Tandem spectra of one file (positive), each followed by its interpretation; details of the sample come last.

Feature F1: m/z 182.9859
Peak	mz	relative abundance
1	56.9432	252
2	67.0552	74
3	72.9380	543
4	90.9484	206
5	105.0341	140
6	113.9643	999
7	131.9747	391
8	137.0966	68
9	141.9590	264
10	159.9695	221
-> Reads as inorganic or metal-containing ion. This scan alone may not settle the call. Observed at 4.6 min.

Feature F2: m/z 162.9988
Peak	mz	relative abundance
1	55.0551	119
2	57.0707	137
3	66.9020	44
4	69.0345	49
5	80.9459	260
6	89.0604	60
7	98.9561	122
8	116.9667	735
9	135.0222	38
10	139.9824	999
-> Reads as inorganic or metal-containing ion. Observed at 4.6 min.

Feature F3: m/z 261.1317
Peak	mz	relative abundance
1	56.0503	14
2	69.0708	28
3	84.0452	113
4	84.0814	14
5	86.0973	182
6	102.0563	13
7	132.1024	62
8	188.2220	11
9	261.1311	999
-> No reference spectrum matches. No formula scored well. Fragments with one fitting formula: 86.0973 C5H12N+, 84.0452 C4H6NO+, 69.0708 C5H9+. Observed at 4.6 min.

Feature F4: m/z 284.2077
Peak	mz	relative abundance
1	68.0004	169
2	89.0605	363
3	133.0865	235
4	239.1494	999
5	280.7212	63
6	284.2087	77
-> C12H30NO6+; most likely C12H26O6 as [M+NH4]+. No structure assigned. Class: Organooxygen compounds. This scan alone may not settle the call. Observed at 4.6 min.
Candidates for C12H26O6 [M+NH4]+, with the chance of each: 3,6,9,12,15-Pentaoxaheptadecan-1-ol, CCOCCOCCOCCOCCOCCO: 0.49; none of these: 0.51

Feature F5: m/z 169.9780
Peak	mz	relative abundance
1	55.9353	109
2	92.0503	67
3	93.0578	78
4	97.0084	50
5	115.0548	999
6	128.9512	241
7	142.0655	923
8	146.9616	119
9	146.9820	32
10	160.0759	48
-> Reads as inorganic or metal-containing ion. This scan alone may not settle the call. Observed at 4.6 min.

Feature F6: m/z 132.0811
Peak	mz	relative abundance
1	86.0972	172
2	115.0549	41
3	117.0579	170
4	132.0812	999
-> Ion formula C9H10N+; adduct and structure open. Class: Indoles and derivatives. Observed at 4.6 min.

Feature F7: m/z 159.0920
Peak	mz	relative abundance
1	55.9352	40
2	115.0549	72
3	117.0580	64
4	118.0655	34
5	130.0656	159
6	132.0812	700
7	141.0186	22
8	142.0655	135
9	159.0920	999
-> Fragment formulas: 132.0812 C9H10N+, 130.0656 C9H8N+. C10H11N2+; most likely C10H10N2 as [M+H]+. No structure assigned. Observed at 4.6 min.
Candidates for C10H10N2 [M+H]+, with the chance of each: 1,2,3,4-tetrahydropyrrolo[2,3-b]indole, c1ccc2c3c([nH]c2c1)NCC3: 0.15; none of these: 0.85

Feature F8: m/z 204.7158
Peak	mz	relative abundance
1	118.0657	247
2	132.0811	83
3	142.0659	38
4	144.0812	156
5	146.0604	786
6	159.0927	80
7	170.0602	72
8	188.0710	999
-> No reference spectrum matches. No formula scored well. Observed at 4.6 min.

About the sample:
Species: Mus musculus domesticus
Instrument: Q Exactive
Material: serum
Dataset: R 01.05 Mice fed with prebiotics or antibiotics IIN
